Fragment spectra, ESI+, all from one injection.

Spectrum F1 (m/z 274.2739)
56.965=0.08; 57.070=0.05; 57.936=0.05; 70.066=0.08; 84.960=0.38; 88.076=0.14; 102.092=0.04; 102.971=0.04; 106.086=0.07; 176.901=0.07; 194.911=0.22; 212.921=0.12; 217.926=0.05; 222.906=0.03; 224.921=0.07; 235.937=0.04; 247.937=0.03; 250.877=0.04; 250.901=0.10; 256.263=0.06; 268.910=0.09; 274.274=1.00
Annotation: Reads as inorganic or metal-containing ion. (p = 0.80). It comes off at 12.1 min.

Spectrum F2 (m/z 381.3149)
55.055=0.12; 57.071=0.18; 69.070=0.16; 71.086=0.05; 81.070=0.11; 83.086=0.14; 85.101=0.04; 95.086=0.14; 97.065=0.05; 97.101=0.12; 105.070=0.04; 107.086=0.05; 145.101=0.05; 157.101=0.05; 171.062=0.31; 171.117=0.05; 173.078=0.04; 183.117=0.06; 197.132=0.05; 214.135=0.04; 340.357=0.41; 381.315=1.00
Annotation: By mass alone: 171.117 C13H15+, 157.101 C12H13+, 107.086 C8H11+, 105.070 C8H9+, 97.101 C7H13+, 97.065 C6H9O+, 95.086 C7H11+, 85.101 C6H13+, 83.086 C6H11+, 81.070 C6H9+, 71.086 C5H11+, 69.070 C5H9+, 57.071 C4H9+, 55.055 C4H7+. It comes off at 9.8 min.

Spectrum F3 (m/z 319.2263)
67.055=0.13 = C5H7+; 69.070=0.18 = C5H9+; 81.070=0.29 = C6H9+; 93.070=0.15 = C7H9+; 95.086=0.13 = C7H11+; 105.070=0.16 = C8H9+; 107.086=0.21 = C8H11+; 109.101=0.36 = C8H13+; 123.117=0.32 = C9H15+; 133.101=0.20 = C10H13+; 145.101=0.15 = C11H13+; 147.117=0.36 = C11H15+; 151.111=0.38 = C10H15O+; 159.117=0.16 = C12H15+; 163.112=0.19 = C11H15O+; 171.117=0.17 = C13H15+; 193.122=0.08 = C12H17O2+; 199.148=0.21 = C15H19+; 255.210=0.60; 273.221=1.00 = C19H29O+ loss of CH2O2; 301.215=0.41; 319.226=0.95 = precursor
Annotation: C20H31O3+; most likely C20H30O3 as [M+H]+. No structure assigned. Likely class: Prenol lipids. (p = 0.81). It comes off at 10.2 min.
Possible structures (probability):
Isosteviol, CC12CCC3C(CCC4C(C)(C(=O)O)CCCC34C)(CC1=O)C2 as [M+H]+ (12%)
Steviol, C=C1CC23CCC4C(C)(C(=O)O)CCCC4(C)C2CCC1(O)C3 as [M+H]+ (9%)
C=C1CCC2C(C)(C(=O)O)CCCC2(C)C1CCC(=CCO)CO as [M+H-H2O]+ (7%)
CC(C)C1=CC2(O)CCC3C(C)(C)CCCC34C(=O)OC24CC1 as [M+H]+ (5%)
other (67%)

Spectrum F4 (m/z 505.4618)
55.055=0.06 = C4H7+; 57.071=0.11 = C4H9+; 69.071=0.06 = C5H9+; 71.086=0.07 = C5H11+; 85.102=0.04; 95.086=0.03; 123.044=1.00 = C7H7O2+; 487.451=0.46 = C33H59O2+ loss of H2O
Annotation: Ion formula probably C33H61O3+. (p = 0.79). It comes off at 9.9 min.

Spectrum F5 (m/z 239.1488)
89.060=1.00 = C4H9O2+; 90.977=0.06; 95.086=0.05 = C7H11+; 112.087=0.05; 130.086=0.04; 133.086=0.44 = C6H13O3+; 151.097=0.06 = C6H15O4+ loss of C4H8O2; 219.828=0.05; 239.147=0.05 = precursor
Annotation: Likely pentaethylene glycol, OCCOCCOCCOCCOCCO (C10H22O6, [M+H]+). Likely class: Organooxygen compounds. (p = 0.89). It comes off at 12.0 min.
Possible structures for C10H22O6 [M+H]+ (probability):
pentaethylene glycol, OCCOCCOCCOCCOCCO (89%)
other (11%)

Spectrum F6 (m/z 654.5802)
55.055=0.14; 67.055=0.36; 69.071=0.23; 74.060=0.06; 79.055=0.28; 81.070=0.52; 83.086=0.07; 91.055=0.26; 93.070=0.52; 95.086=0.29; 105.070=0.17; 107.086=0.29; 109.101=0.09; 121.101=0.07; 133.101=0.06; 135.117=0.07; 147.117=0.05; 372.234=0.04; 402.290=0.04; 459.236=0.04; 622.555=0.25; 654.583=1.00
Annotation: Candidate ion formulas, none certain: C43H76NO3+ (score 0.58, explains 95%). If C43H76NO3+: fragment formulas: 622.555 C42H72NO2+, 147.117 C11H15+, 135.117 C10H15+, 133.101 C10H13+, 121.101 C9H13+, 109.101 C8H13+, 107.086 C8H11+, 105.070 C8H9+, 95.086 C7H11+, 93.070 C7H9+, 91.055 C7H7+, 83.086 C6H11+, 81.070 C6H9+, 79.055 C6H7+, 74.060 C3H8NO+, 69.071 C5H9+, 67.055 C5H7+, 55.055 C4H7+. Losses from the precursor: CH4O to 622.555. It comes off at 11.5 min.

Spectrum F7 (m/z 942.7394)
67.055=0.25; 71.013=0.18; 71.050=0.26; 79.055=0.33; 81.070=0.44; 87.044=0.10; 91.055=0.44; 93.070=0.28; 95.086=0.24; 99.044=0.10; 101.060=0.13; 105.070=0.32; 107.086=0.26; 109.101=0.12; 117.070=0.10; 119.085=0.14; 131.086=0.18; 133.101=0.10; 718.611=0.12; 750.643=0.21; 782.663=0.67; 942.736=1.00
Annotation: By mass alone: 133.101 C10H13+, 131.086 C10H11+, 119.085 C9H11+, 117.070 C9H9+, 109.101 C8H13+, 107.086 C8H11+, 105.070 C8H9+, 101.060 C5H9O2+, 99.044 C5H7O2+, 95.086 C7H11+, 93.070 C7H9+, 91.055 C7H7+, 87.044 C4H7O2+, 81.070 C6H9+, 79.055 C6H7+, 71.050 C4H7O+, 71.013 C3H3O2+, 67.055 C5H7+. Commonly read as 91.055 (benzyl or tropylium), though other structures fit. It comes off at 12.0 min.

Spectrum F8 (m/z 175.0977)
54.034=0.35 = C3H4N+; 56.050=0.16 = C3H6N+; 68.050=0.30 = C4H6N+; 81.045=0.15 = C4H5N2+ loss of C5H6N2; 83.061=0.16 = C4H7N2+ loss of C5H4N2; 95.061=0.73 = C5H7N2+ loss of C4H4N2; 97.076=0.16 = C5H9N2+ loss of C4H2N2; 107.061=0.12 = C6H7N2+ loss of C3H4N2; 107.086=0.12; 108.056=0.13 = C5H6N3+ loss of C4H5N; 109.076=0.38 = C6H9N2+ loss of C3H2N2; 110.072=0.12 = C5H8N3+ loss of C4H3N; 119.060=0.11 = C7H7N2+ loss of C2H4N2; 122.071=0.43 = C6H8N3+ loss of C3H3N; 134.071=0.29 = C7H8N3+ loss of C2H3N; 135.066=0.28 = C6H7N4+ loss of C3H4; 135.092=0.11 = C8H11N2+ loss of CN2; 136.050=0.11; 136.087=1.00 = C7H10N3+ loss of C2HN; 137.095=0.38; 150.102=0.32; 160.087=0.14
Annotation: Composition C9H11N4+; not identified further. This scan alone may not settle the call. (p = 0.98). It comes off at 10.1 min.

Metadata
MS platform: Q Exactive Plus
Setting: city: Ladera Ranch
State: CA
Method: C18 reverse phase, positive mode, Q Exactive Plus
Material: backyard soil
Extract: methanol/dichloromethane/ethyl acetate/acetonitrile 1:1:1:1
Study: Universtiy of Oklahoma USA soils 2019
